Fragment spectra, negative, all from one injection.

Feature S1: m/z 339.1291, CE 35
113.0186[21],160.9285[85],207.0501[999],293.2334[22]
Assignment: Tentative composition C13H23O10-. Retention time: 22.9 min.

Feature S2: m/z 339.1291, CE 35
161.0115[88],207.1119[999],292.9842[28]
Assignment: Tentative composition C13H23O10-. A better scan would help confirm this. Much of the strong signal is not assigned to this ion. Retention time: 22.5 min.

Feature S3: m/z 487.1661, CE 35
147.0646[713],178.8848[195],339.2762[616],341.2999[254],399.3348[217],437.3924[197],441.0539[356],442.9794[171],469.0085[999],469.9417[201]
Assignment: Tentative composition C18H31O15-. Much of the strong signal is not assigned to this ion. Retention time: 21.6 min.

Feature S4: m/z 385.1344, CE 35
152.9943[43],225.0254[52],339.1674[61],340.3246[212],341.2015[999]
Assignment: Tentative composition C14H25O12-. Another ion of the same compound would help confirm this. Much of the strong signal is not assigned to this ion. Retention time: 22.3 min.

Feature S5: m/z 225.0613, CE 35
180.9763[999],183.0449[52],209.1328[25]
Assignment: Tentative composition C7H13O8-. A better scan would help confirm this. Much of the strong signal is not assigned to this ion. The spectrum may be mixed. Retention time: 22.8 min.

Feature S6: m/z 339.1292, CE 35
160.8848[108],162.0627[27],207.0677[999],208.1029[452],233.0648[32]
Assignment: Tentative composition C13H23O10-. A better scan would help confirm this. Retention time: 22.8 min.

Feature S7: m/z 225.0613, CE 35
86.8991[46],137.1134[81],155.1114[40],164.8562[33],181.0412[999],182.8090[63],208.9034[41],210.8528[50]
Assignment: Tentative composition C7H13O8-. Much of the strong signal is not assigned to this ion. Retention time: 22.4 min.

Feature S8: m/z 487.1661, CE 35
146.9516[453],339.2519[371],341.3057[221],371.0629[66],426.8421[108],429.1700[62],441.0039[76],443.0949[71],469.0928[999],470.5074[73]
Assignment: Tentative composition C18H31O15-. A better scan would help confirm this. Much of the strong signal is not assigned to this ion. Retention time: 21.6 min.

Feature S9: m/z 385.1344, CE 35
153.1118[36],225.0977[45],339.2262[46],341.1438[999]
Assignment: Tentative composition C14H25O12-. Another ion of the same compound would help confirm this. Confidence 0.78. Retention time: 22.3 min.
Peak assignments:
341.1438 = C13H25O10-
225.0977 = C8H17O7-

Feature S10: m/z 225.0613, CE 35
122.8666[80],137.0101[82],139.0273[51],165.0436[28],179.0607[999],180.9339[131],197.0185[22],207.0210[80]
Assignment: Tentative composition C7H13O8-. Much of the strong signal is not assigned to this ion. Retention time: 22.8 min.

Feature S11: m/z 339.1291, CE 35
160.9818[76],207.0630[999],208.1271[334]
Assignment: Tentative composition C13H23O10-. A better scan would help confirm this. Much of the strong signal is not assigned to this ion. Retention time: 22.3 min.

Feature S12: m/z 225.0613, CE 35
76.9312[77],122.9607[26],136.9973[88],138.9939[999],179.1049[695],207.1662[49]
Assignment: Tentative composition C7H13O8-. A better scan would help confirm this. Much of the strong signal is not assigned to this ion. Retention time: 23.2 min.

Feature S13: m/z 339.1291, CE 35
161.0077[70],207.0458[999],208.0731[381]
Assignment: Tentative composition C13H23O10-. A better scan would help confirm this. Much of the strong signal is not assigned to this ion. Retention time: 22.8 min.

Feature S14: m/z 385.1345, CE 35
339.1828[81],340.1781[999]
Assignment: Tentative composition C14H25O12-. Another ion of the same compound would help confirm this. Much of the strong signal is not assigned to this ion. Retention time: 22.9 min.

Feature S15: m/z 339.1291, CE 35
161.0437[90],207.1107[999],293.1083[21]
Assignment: Tentative composition C13H23O10-. A better scan would help confirm this. Much of the strong signal is not assigned to this ion. Retention time: 23.0 min.

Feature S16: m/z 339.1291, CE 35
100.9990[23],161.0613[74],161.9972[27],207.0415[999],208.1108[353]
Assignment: Tentative composition C13H23O10-. A better scan would help confirm this. Much of the strong signal is not assigned to this ion. Retention time: 22.3 min.

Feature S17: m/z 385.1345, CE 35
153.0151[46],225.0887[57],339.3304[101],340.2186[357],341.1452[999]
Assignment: Tentative composition C14H25O12-. Another ion of the same compound would help confirm this. Confidence 0.78. Retention time: 22.2 min.
Peak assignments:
341.1452 = C13H25O10-

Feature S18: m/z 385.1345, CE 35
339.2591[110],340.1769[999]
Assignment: Tentative composition C14H25O12-. Another ion of the same compound would help confirm this. Much of the strong signal is not assigned to this ion. Retention time: 23.0 min.

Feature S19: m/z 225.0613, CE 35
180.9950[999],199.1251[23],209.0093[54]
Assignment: Tentative composition C7H13O8-. Much of the strong signal is not assigned to this ion. The spectrum may be mixed. Retention time: 23.3 min.

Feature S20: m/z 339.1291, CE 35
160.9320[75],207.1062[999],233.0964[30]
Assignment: Formula candidates: C18H19N4OS-, score 0.12. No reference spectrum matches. Retention time: 21.6 min.

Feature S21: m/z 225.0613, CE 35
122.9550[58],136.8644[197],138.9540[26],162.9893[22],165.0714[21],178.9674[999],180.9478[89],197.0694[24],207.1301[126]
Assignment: Tentative composition C7H13O8-. Much of the strong signal is not assigned to this ion. Retention time: 22.4 min.

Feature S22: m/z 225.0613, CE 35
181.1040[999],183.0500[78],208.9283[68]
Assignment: Tentative composition C7H13O8-. Much of the strong signal is not assigned to this ion. Retention time: 23.2 min.

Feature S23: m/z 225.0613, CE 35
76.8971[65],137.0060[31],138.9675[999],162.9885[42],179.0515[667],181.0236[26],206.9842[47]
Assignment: Tentative composition C7H13O8-. Much of the strong signal is not assigned to this ion. The spectrum may be mixed. Retention time: 23.3 min.

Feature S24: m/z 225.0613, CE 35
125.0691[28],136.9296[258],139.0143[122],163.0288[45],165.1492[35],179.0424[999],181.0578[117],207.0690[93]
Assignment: Tentative composition C7H13O8-. A better scan would help confirm this. Much of the strong signal is not assigned to this ion. The spectrum may be mixed. Retention time: 24.2 min.

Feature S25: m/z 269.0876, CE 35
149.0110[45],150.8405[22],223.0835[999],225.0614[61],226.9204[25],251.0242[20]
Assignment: Tentative composition C9H17O9-. Retention time: 23.1 min.

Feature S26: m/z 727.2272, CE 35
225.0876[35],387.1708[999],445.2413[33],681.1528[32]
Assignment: No confident formula. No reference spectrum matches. Retention time: 22.2 min.

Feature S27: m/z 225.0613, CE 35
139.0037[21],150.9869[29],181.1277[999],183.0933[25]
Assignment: Tentative composition C7H13O8-. Much of the strong signal is not assigned to this ion. Retention time: 23.9 min.

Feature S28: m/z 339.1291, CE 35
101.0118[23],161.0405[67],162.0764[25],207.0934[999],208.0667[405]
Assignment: Tentative composition C13H23O10-. A better scan would help confirm this. Much of the strong signal is not assigned to this ion. Retention time: 22.7 min.

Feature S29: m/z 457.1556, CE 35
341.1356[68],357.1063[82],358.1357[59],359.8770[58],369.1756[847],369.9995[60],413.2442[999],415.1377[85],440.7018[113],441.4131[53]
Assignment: Tentative composition C17H29O14-. Another ion of the same compound would help confirm this. Much of the strong signal is not assigned to this ion. Retention time: 23.7 min.

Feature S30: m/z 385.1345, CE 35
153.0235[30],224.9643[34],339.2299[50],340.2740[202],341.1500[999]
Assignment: Tentative composition C14H25O12-. Another ion of the same compound would help confirm this. Retention time: 22.9 min.

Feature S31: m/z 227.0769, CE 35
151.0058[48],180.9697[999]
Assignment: Tentative composition C7H15O8-. Another ion of the same compound would help confirm this. Much of the strong signal is not assigned to this ion. Retention time: 23.9 min.

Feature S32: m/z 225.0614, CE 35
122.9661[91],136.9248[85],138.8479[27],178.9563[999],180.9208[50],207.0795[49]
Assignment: Tentative composition C7H13O8-. A better scan would help confirm this. Much of the strong signal is not assigned to this ion. The spectrum may be mixed. Retention time: 22.9 min.

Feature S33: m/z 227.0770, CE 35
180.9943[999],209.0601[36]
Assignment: Tentative composition C7H15O8-. Another ion of the same compound would help confirm this. Much of the strong signal is not assigned to this ion. Retention time: 22.8 min.

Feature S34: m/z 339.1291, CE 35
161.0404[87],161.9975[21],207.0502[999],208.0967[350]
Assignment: Tentative composition C13H23O10-. Confidence 0.80. Retention time: 22.3 min.
Peak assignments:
207.0502 = C7H11O7-

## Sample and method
Listed for the study as a whole: Petroselinum crispum, blank sample
Mass spectrometer: LTQ-FT (Thermo Fisher Scientific)
This injection: tissue: shoot; organism: Petroselinum crispum; treatment: cultivation shelf grown, 34S labeled; cultivar: Paramount
Project: LC-MS analysis of parsley
Repository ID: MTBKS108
